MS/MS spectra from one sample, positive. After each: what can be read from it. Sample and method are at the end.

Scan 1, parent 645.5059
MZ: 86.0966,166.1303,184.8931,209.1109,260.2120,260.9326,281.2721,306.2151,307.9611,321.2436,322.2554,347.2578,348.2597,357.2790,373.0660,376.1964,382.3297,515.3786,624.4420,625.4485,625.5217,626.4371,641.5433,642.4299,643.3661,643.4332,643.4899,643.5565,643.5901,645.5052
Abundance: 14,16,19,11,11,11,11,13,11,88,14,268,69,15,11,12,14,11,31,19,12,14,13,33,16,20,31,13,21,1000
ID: Best ion formula, uncertain: C40H69O6+. This scan alone may not settle the call. Confidence 0.71. Retention time: 12.0 min.
Peaks: 321.2436 C20H33O3+; 347.2578 C22H35O3+; 357.2790 C24H37O2+; 515.3786 C32H51O5+; 645.5052 C40H69O6+ precursor

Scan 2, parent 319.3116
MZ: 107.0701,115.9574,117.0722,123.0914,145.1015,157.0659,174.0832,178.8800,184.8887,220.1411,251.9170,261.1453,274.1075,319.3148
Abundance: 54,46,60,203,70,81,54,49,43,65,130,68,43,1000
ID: Best ion formula, uncertain: C21H39N2+. This scan alone may not settle the call. Retention time: 12.3 min.

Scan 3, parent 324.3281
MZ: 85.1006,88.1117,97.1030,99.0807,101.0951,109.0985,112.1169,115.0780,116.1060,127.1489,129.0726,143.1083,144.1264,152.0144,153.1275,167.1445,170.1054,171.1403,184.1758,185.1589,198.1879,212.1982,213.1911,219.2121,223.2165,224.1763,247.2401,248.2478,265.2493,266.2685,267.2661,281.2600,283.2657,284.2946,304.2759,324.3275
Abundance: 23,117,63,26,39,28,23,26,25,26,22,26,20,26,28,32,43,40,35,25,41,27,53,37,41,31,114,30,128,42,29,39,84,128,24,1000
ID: Best ion formula, uncertain: C21H42NO+. This scan alone may not settle the call. Retention time: 10.6 min.

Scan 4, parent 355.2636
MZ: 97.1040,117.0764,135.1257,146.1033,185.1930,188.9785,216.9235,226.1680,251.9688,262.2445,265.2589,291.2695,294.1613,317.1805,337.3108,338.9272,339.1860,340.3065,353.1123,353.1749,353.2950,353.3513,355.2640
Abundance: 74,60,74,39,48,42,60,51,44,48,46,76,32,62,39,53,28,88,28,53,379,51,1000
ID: Best ion formula, uncertain: C22H36NaO2+. Another ion of the same compound would help confirm this. Retention time: 10.6 min.

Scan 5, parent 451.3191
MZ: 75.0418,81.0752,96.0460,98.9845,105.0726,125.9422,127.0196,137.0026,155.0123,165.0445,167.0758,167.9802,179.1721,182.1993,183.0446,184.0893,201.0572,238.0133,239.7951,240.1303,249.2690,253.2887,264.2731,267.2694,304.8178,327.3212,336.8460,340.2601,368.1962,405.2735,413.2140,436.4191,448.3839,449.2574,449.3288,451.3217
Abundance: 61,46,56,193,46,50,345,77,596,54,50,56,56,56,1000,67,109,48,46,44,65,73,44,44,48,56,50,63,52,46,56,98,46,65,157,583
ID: Best ion formula, uncertain: C23H48O6P+. This scan alone may not settle the call. Retention time: 11.5 min.

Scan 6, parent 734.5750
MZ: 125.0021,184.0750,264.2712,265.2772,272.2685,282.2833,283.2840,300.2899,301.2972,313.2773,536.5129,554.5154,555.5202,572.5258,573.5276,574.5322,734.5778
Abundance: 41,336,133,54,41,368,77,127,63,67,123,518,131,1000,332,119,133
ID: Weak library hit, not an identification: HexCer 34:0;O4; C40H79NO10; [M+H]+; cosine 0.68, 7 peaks. Ranked ion formulas (unconfirmed): C47H76NO5+ (score 0.21, explains 91%). Precursor loses C6H10O5 to 572.5258, C6H12O6 to 554.5154. Retention time: 11.8 min.

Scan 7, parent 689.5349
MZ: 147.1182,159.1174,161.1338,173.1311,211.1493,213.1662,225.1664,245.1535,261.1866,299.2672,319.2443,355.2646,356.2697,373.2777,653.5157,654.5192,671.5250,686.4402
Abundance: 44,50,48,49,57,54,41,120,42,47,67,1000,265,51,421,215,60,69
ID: C42H73O7+; most likely C42H72O7 as [M+H]+. No structure assigned. Class: Steroids and steroid derivatives. Confidence 0.78. Retention time: 11.0 min.
Peaks: 147.1182 C11H15+; 159.1174 C12H15+; 161.1338 C12H17+; 211.1493 C16H19+; 213.1662 C16H21+; 225.1664 C17H21+; 245.1535 C16H21O2+; 261.1866 C17H25O2+; 319.2443 C24H31+; 355.2646 C24H35O2+; 373.2777 C24H37O3+; 653.5157 C42H69O5+ loss of 2 H2O; 671.5250 C42H71O6+ loss of H2O
Candidates for C42H72O7 [M+H]+, with the chance of each: CCCCCCC(O)CC=CCCCCCCCC(=O)OC1CCC2(C)C(C1)CC(O)C1C2CC(O)C2(C)C(C(C)CCC(=O)O)CCC12 (in silico) 11%; none of these 89%

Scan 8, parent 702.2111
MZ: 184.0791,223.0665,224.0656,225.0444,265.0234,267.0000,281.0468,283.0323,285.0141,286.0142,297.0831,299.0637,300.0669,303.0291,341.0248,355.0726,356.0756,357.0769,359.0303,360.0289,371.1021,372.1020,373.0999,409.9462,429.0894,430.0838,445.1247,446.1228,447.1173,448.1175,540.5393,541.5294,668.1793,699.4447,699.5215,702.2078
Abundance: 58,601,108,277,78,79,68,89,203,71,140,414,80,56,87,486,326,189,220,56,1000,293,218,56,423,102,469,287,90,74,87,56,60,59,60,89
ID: Reads as siloxane background ion. Confidence 0.95. Retention time: 12.1 min.

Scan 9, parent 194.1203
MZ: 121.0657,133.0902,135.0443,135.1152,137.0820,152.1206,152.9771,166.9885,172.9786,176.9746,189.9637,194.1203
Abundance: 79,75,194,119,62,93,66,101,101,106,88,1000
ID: Best ion formula, uncertain: C11H16NO2+. This scan alone may not settle the call. Retention time: 11.8 min.

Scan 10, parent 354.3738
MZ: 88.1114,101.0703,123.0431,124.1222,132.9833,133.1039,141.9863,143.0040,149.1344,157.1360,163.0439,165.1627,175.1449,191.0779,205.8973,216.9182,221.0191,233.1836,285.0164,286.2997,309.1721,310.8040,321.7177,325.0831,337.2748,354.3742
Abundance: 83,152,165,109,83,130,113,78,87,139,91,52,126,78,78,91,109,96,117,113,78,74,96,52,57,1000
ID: Composition C23H48NO+; not identified further. This scan alone may not settle the call. Much of the strong signal is not assigned to this ion. Retention time: 12.1 min.

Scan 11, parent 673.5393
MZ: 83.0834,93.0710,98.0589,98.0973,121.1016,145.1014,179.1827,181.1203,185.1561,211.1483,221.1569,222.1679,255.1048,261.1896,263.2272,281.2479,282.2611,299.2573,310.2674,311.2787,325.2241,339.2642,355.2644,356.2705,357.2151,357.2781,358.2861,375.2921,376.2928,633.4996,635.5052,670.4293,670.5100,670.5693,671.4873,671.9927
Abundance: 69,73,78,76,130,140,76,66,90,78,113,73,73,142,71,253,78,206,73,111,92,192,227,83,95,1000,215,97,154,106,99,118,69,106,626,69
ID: [M+H]+ of C42H72O6; a weak lead is CCCCCCCCC=CCCCCCCCC(=O)OC1CCC2(C)C(C1)CC(O)C1C2CC(O)C2(C)C(C(C)CCC(=O)O)CCC12 or something close to it. This scan alone may not settle the call. Confidence 0.66. Retention time: 12.1 min.
Peaks: 93.0710 C7H9+; 121.1016 C9H13+; 145.1014 C11H13+; 185.1561 C11H21O2+; 211.1483 C16H19+; 221.1569 C14H21O2+; 255.1048 C16H15O3+; 281.2479 C18H33O2+; 299.2573 C18H35O3+; 311.2787 C23H35+; 355.2644 C24H35O2+; 357.2781 C24H37O2+; 375.2921 C24H39O3+

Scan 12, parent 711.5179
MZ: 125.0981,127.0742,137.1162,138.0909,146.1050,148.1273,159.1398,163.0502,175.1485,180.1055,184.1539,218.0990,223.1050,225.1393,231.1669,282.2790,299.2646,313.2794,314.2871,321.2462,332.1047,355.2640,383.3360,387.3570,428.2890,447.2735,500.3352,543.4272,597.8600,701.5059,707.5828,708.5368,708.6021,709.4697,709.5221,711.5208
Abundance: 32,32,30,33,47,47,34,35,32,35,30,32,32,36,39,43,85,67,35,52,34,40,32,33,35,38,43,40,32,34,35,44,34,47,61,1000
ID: Best ion formula, uncertain: C42H72NaO7+. Another ion of the same compound would help confirm this. Retention time: 11.0 min.

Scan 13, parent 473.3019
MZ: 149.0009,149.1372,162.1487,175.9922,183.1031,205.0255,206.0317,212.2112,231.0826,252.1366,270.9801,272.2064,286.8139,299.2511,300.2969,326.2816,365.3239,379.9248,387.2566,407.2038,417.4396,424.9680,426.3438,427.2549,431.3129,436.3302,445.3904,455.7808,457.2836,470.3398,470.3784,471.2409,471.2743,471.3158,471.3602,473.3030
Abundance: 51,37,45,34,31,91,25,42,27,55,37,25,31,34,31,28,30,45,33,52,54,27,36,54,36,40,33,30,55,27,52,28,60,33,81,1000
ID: Best ion formula, uncertain: C23H47NaO6P+. Another ion of the same compound would help confirm this. Retention time: 11.0 min.

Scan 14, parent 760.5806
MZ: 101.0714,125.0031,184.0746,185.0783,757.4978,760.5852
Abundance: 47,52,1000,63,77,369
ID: Probably PC 34:1, C42H82NO8P, as [M+H]+. This scan alone may not settle the call. Confidence 0.87. Retention time: 12.1 min.

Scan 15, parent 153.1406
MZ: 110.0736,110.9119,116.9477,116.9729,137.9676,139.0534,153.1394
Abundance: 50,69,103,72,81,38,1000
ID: Best ion formula, uncertain: C9H17N2+. This scan alone may not settle the call. Retention time: 11.4 min.

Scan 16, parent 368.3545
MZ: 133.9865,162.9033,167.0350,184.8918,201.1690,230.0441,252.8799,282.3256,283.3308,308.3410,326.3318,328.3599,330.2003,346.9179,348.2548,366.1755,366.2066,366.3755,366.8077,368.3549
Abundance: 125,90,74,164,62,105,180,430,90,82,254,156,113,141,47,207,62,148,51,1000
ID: Best ion formula, uncertain: C23H46NO2+. This scan alone may not settle the call. Retention time: 12.5 min.

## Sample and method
Species: Mus musculus
MS platform: maXis
Health: obese, CD8KO
Genotype: Cd8a knockout
Extract: ethanol-water (9:1)
Method: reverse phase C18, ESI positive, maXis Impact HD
Antibiotics: none
Treatment: normal chow diet
Material: feces
Time: 11 months
Strain: C57Bl/6
Project: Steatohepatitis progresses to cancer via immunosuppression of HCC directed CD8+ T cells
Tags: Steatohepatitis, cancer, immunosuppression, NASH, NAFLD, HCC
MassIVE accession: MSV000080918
